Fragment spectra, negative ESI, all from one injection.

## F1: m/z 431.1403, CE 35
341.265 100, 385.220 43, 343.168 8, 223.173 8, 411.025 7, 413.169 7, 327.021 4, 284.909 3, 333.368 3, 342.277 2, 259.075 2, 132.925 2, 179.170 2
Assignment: Tentative composition C20H21ClFN6O2-. Some main peaks are unassigned, so the spectrum may be mixed. The spectrum may be mixed. Eluted at 19.2 min.

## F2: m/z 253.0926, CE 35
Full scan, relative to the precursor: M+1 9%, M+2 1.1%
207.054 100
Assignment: Tentative composition C9H17O8-. Some main peaks are unassigned, so the spectrum may be mixed. Eluted at 20.4 min.

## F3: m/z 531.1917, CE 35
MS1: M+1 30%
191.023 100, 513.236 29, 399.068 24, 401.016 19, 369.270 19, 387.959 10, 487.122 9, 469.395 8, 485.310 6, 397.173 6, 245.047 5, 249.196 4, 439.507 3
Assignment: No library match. Ranked ion formulas (unconfirmed): C33H27N2O5-, score 0.12. Eluted at 21.9 min.

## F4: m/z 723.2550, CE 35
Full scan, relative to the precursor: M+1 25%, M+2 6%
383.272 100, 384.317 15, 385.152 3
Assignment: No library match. Ranked ion formulas (unconfirmed): C31H49O15P2-, score 0.51. Top candidate: [M-H]- of C31H50O15P2. Eluted at 21.0 min.

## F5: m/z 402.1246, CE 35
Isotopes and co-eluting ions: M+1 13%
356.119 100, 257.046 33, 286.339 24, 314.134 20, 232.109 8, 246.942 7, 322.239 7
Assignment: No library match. No confident formula. Losses from the precursor: CH2O2 to 356.119. Eluted at 21.3 min.

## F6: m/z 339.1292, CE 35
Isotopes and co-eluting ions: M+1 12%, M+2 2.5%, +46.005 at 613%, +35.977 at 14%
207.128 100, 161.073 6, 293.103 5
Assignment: Tentative composition C13H23O10-. This scan alone may not settle the call. Some main peaks are unassigned, so the spectrum may be mixed. Eluted at 23.1 min.

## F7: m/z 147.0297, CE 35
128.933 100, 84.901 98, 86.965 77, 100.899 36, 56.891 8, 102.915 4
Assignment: Tentative composition C5H7O5-. Some main peaks are unassigned, so the spectrum may be mixed. Eluted at 22.2 min.

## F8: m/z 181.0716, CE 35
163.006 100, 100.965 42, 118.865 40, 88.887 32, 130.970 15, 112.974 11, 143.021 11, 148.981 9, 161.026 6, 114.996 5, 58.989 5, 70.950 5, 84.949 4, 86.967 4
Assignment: Tentative composition C6H13O6-. Some main peaks are unassigned, so the spectrum may be mixed. The spectrum may be mixed. Eluted at 21.9 min.

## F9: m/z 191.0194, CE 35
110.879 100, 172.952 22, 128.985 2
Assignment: Tentative composition C6H7O7-. Some main peaks are unassigned, so the spectrum may be mixed. The spectrum may be mixed. Eluted at 20.2 min.

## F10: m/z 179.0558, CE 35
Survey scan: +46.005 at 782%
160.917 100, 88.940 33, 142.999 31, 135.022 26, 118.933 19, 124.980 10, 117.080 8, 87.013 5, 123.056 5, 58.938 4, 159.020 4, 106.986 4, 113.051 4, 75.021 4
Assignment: Tentative composition C6H11O6-. This scan alone may not settle the call. Some main peaks are unassigned, so the spectrum may be mixed. Eluted at 19.2 min.

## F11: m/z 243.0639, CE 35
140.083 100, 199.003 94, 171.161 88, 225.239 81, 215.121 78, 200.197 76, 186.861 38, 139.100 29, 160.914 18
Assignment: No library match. No confident formula. Eluted at 21.0 min.

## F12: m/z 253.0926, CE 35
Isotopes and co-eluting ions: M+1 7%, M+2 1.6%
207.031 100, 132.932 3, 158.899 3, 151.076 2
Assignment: Tentative composition C9H17O8-. This scan alone may not settle the call. Some main peaks are unassigned, so the spectrum may be mixed. Eluted at 22.0 min.

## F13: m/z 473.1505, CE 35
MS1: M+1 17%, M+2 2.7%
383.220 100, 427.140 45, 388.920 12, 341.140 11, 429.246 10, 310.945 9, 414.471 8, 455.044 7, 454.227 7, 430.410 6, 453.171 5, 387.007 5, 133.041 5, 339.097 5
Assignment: Tentative composition C17H29O15-. Some main peaks are unassigned, so the spectrum may be mixed. Eluted at 21.0 min.

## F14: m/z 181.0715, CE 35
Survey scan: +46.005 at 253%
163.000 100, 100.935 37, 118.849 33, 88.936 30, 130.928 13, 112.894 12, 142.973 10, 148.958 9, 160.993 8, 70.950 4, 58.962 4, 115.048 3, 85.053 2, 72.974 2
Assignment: Tentative composition C6H13O6-. Some main peaks are unassigned, so the spectrum may be mixed. Eluted at 20.5 min.

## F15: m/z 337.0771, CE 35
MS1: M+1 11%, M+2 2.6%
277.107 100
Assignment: Composition C12H17O11-; not identified further. This scan alone may not settle the call. Some main peaks are unassigned, so the spectrum may be mixed. Eluted at 20.1 min.

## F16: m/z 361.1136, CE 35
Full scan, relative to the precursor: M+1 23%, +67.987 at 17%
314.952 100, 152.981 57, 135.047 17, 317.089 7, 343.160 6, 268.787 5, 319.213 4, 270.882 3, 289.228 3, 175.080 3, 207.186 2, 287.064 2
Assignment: Tentative composition C15H21O10-. This scan alone may not settle the call. Some main peaks are unassigned, so the spectrum may be mixed. Eluted at 21.9 min.

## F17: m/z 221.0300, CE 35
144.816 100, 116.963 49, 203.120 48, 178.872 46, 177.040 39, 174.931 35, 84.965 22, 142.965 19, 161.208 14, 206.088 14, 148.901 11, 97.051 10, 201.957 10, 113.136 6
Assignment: Reads as inorganic or metal-containing ion. The spectrum may be mixed. Eluted at 20.0 min.

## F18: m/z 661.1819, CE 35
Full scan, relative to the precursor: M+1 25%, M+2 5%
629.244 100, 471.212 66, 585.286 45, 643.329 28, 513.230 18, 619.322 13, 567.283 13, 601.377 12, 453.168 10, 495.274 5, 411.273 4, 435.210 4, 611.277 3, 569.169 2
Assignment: Tentative composition C24H37O21-. Another ion of the same compound would help confirm this. Some main peaks are unassigned, so the spectrum may be mixed. Eluted at 20.6 min.

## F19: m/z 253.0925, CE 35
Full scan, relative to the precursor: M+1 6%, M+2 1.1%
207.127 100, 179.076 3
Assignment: Tentative composition C9H17O8-. This scan alone may not settle the call. Some main peaks are unassigned, so the spectrum may be mixed. Eluted at 21.4 min.

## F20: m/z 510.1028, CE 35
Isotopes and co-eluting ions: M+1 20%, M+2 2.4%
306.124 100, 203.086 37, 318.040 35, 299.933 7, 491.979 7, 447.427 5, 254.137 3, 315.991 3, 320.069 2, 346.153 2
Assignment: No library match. No confident formula. Eluted at 20.2 min.

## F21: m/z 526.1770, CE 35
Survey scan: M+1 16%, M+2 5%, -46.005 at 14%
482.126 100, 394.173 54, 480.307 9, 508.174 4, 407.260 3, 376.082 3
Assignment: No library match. Ranked ion formulas (unconfirmed): C20H32NO15-, score 0.64; C33H24N3O4-, score 0.28. Eluted at 22.7 min.

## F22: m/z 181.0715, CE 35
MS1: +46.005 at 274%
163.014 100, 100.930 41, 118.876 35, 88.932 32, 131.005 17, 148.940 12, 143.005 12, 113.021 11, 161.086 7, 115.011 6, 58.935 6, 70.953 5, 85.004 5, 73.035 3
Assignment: Tentative composition C6H13O6-. Some main peaks are unassigned, so the spectrum may be mixed. Eluted at 23.2 min.

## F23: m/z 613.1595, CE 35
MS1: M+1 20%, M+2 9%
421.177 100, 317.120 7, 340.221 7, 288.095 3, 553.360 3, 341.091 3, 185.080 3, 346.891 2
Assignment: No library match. No confident formula. Eluted at 20.1 min.

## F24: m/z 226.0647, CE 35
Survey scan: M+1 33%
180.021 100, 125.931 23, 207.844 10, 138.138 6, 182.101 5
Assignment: Tentative composition C7H13O8-. The selected precursor is its M+1 isotope peak. Eluted at 19.8 min.

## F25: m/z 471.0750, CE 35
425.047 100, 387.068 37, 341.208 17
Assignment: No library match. Ranked ion formulas (unconfirmed): C15H23N2O11S2-, score 0.42. Eluted at 19.4 min.

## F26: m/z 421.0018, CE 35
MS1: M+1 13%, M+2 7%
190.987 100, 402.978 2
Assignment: Reads as inorganic or metal-containing ion. Eluted at 20.2 min.

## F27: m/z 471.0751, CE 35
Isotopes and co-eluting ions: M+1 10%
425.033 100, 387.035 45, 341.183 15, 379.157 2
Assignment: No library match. Ranked ion formulas (unconfirmed): C12H24O17P-, score 0.72. Top candidate: [M-H]- of C12H25O17P. Assuming C12H24O17P-: fragment formulas: 425.033 C10H18O16P-, 387.035 C11H16O13P-. Losses from the precursor: C2H6O to 425.033. Eluted at 19.9 min.

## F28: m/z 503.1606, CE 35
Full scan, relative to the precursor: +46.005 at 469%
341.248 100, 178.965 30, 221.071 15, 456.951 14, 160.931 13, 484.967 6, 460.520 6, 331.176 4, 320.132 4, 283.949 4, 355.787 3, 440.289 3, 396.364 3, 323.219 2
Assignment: Tentative composition C18H31O16-. Another ion of the same compound would help confirm this. Some main peaks are unassigned, so the spectrum may be mixed. Eluted at 19.4 min.

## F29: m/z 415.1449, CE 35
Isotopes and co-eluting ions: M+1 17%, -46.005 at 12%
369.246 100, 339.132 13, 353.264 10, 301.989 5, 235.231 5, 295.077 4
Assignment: Tentative composition C15H27O13-. Some main peaks are unassigned, so the spectrum may be mixed. Eluted at 21.8 min.

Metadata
Listed for the study as a whole: Petroselinum crispum, blank sample
Acquired on: LTQ-FT (Thermo Fisher Scientific)
Run details: cultivar: Paramount; organism: Petroselinum crispum; tissue: shoot; treatment: cultivation shelf grown
Data set: LC-MS analysis of parsley
Accession: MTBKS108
